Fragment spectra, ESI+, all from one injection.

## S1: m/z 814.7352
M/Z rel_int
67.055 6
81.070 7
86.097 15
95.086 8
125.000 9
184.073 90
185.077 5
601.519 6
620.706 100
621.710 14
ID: Low-mass fragments fit 95.086 C7H11+, 86.097 C5H12N+, 81.070 C6H9+, 67.055 C5H7+. No formula scored well. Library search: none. RT = 1050 s

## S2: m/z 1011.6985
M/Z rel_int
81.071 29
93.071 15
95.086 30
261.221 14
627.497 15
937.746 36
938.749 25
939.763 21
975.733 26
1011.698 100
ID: Low-mass fragments fit 95.086 C7H11+, 93.071 C7H9+, 81.071 C6H9+. No formula scored well. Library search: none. RT = 1021 s

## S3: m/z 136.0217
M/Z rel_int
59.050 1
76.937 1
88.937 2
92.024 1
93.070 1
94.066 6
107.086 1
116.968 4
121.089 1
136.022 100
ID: No formula scored well. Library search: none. RT = 1035 s

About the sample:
Organism: Homo sapiens
Mass spectrometer: Q-Exactive MS
Study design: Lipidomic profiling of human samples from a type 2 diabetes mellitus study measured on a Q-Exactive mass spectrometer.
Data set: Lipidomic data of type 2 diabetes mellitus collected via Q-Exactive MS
